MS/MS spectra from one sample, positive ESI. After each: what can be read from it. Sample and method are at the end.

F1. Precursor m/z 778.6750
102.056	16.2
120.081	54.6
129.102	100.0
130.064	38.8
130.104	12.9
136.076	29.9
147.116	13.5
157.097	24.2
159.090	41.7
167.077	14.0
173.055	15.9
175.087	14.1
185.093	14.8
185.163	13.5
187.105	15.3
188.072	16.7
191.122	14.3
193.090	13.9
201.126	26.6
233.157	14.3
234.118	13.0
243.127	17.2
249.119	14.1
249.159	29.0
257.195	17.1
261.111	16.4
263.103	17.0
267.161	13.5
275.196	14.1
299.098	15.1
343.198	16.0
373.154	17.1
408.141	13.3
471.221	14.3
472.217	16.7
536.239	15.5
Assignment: Fragments with one fitting formula: 120.081 C8H10N+, 102.056 C4H8NO2+. No formula scored well. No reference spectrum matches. Observed at 6.0 min.

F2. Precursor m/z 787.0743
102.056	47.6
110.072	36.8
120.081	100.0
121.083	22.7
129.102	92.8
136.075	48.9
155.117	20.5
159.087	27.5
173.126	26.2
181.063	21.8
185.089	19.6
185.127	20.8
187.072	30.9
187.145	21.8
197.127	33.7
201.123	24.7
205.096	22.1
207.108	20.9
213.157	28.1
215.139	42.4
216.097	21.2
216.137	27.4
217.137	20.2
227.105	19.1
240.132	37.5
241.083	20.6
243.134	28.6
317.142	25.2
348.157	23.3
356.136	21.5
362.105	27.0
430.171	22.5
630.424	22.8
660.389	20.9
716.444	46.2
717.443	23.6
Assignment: Fragments with one fitting formula: 120.081 C8H10N+, 102.056 C4H8NO2+. No formula scored well. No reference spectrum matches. Observed at 6.6 min.

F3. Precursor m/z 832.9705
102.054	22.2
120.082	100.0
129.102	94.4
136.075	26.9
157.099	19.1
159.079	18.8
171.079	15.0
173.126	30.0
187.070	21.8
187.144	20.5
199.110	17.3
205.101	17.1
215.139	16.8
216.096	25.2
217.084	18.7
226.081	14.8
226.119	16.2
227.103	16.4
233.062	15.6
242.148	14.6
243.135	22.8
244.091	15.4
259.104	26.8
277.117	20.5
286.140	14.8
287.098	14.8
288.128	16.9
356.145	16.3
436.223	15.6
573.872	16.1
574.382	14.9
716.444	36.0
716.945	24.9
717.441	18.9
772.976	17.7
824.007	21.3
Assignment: Fragments with one fitting formula: 120.082 C8H10N+, 102.054 C4H8NO2+. No formula scored well. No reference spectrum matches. Observed at 6.6 min.

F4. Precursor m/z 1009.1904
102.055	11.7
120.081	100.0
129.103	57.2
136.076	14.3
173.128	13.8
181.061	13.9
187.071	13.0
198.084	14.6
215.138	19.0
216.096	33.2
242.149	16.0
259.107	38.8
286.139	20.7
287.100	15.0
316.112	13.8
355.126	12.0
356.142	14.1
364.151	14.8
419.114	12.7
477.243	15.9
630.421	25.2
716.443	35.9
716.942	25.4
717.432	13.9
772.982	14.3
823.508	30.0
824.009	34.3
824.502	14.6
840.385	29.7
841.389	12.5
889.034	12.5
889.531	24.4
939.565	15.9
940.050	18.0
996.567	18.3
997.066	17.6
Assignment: Fragments with one fitting formula: 136.076 C8H10NO+, 129.103 C6H13N2O+, 120.081 C8H10N+, 102.055 C4H8NO2+. No formula scored well. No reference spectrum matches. Observed at 6.6 min.

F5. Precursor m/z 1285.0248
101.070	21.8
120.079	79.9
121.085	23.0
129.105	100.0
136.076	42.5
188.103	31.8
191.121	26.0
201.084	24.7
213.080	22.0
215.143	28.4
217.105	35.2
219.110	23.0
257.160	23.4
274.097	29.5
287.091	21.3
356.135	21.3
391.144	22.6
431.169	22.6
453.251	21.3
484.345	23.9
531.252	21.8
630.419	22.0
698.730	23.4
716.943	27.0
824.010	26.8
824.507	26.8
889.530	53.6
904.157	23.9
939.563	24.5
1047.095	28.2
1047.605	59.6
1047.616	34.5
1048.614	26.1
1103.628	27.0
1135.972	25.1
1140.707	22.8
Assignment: Fragments with one fitting formula: 136.076 C8H10NO+, 101.070 C4H9N2O+. No formula scored well. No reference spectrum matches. Observed at 6.6 min.

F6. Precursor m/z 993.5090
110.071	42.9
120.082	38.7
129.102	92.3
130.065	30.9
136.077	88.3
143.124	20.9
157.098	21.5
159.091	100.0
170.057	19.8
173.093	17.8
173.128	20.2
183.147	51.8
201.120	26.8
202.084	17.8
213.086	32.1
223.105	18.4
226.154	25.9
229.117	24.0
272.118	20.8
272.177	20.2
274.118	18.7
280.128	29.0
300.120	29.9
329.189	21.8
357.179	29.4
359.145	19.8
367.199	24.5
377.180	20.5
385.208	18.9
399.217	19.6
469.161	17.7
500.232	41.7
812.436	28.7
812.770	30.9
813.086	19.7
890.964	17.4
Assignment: Fragments with one fitting formula: 136.077 C8H10NO+, 130.065 C9H8N+. No formula scored well. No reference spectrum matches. Observed at 6.7 min.

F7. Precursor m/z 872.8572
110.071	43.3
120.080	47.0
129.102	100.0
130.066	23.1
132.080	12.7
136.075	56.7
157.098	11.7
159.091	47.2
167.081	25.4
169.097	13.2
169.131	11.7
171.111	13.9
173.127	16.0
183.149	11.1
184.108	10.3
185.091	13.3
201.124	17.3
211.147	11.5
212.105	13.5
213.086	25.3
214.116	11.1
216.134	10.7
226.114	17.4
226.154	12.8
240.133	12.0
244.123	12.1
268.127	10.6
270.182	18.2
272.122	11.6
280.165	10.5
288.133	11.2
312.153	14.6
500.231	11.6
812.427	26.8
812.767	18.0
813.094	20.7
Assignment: Fragments with one fitting formula: 132.080 C9H10N+, 130.066 C9H8N+. No formula scored well. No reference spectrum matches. Observed at 6.7 min.

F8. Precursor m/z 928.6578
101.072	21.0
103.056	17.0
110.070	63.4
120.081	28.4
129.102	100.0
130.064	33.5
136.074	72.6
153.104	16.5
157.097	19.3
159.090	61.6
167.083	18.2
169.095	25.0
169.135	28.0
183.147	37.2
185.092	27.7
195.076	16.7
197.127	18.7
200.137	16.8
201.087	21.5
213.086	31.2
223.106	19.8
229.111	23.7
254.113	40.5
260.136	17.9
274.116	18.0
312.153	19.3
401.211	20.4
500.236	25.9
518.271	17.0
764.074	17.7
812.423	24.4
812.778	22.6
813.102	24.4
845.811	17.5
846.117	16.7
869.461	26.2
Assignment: Fragments with one fitting formula: 120.081 C8H10N+, 101.072 C4H9N2O+. No formula scored well. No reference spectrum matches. Observed at 6.7 min.

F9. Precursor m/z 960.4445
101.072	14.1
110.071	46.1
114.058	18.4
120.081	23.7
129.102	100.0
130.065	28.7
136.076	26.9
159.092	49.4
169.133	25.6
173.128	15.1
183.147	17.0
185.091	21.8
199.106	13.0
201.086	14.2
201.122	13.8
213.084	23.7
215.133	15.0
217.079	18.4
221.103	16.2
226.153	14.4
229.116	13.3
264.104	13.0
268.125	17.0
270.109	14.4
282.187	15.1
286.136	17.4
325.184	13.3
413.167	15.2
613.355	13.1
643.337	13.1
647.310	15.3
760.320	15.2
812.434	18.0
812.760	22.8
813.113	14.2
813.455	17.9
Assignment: Fragments with one fitting formula: 130.065 C9H8N+, 120.081 C8H10N+, 101.072 C4H9N2O+. No formula scored well. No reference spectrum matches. Observed at 6.7 min.

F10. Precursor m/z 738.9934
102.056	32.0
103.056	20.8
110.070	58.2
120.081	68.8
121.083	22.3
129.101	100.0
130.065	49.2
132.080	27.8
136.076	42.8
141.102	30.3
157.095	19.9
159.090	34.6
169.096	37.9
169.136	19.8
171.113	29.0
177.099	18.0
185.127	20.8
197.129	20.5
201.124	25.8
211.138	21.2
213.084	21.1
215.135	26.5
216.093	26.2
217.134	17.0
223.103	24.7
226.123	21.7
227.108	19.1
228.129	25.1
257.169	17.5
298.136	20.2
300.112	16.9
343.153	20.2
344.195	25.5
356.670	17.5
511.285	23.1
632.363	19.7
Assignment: Fragments with one fitting formula: 136.076 C8H10NO+, 130.065 C9H8N+, 120.081 C8H10N+, 102.056 C4H8NO2+. No formula scored well. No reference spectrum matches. Observed at 6.8 min.

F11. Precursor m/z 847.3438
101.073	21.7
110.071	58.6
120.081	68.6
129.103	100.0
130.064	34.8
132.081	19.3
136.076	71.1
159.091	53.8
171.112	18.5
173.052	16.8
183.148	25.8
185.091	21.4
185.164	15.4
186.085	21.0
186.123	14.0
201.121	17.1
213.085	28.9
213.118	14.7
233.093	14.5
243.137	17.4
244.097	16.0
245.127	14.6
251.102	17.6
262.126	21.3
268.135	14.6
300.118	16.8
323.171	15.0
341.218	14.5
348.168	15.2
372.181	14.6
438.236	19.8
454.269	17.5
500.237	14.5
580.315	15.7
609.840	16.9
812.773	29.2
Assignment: Fragments with one fitting formula: 132.081 C9H10N+, 120.081 C8H10N+. No formula scored well. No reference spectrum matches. Observed at 6.8 min.

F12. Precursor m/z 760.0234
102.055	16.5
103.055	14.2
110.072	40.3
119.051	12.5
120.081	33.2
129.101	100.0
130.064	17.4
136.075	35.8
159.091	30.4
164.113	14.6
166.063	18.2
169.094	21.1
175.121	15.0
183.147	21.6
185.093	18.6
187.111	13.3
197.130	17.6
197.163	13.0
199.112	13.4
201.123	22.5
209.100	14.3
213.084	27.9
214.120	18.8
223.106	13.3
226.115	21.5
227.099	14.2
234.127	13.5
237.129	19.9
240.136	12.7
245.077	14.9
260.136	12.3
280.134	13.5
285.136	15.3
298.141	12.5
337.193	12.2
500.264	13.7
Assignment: Fragments with one fitting formula: 120.081 C8H10N+, 103.055 C8H7+, 102.055 C4H8NO2+. No formula scored well. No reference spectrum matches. Observed at 6.8 min.

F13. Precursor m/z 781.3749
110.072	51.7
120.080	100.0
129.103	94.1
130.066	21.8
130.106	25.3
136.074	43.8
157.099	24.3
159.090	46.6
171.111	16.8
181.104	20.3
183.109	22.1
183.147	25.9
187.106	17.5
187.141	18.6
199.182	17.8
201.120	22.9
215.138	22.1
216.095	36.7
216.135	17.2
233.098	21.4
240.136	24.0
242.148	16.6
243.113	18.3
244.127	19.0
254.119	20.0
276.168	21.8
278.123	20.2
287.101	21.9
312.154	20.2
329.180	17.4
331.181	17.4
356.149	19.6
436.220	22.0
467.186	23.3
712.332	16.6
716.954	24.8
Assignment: Fragments with one fitting formula: 129.103 C6H13N2O+, 120.080 C8H10N+. No formula scored well. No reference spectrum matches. Observed at 6.8 min.

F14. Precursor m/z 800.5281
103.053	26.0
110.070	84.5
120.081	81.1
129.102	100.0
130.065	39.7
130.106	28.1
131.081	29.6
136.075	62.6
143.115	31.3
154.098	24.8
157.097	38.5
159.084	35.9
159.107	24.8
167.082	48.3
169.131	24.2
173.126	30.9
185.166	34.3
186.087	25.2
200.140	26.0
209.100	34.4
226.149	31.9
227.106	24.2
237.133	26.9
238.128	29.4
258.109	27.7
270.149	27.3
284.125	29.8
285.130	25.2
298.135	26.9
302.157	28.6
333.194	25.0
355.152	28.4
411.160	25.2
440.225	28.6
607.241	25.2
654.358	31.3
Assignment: Fragments with one fitting formula: 130.065 C9H8N+, 120.081 C8H10N+. No formula scored well. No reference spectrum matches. Observed at 6.9 min.

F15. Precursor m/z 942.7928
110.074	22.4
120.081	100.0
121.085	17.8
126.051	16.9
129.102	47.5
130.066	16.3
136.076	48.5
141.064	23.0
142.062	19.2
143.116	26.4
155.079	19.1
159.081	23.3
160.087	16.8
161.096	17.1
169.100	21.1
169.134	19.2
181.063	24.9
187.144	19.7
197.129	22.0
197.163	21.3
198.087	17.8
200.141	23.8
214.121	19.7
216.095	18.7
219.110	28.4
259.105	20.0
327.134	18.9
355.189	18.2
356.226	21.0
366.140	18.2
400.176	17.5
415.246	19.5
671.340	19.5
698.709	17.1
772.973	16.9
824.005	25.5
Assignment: Fragments with one fitting formula: 169.134 C9H17N2O+, 136.076 C8H10NO+, 120.081 C8H10N+. No formula scored well. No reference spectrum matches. Observed at 7.1 min.

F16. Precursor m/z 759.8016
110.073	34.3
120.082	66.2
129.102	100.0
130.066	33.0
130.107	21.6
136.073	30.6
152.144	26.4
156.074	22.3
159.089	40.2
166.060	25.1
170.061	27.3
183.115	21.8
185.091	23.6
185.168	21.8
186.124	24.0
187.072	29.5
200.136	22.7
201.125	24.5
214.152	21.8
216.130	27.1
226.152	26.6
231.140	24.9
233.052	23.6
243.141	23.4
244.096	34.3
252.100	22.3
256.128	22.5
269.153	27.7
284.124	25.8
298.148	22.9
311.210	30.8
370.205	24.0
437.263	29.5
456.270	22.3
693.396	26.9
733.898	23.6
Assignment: Fragments with one fitting formula: 152.144 C10H18N+. No formula scored well. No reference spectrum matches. Observed at 7.2 min.

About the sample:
Species: Homo sapiens
Acquired on: maXis
Preparation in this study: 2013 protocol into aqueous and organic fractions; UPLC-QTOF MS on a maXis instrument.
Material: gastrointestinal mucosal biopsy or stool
Method: aqueous extract, maXis
Dataset: Human dataset
Keywords: Human, Gastrointestinal tract
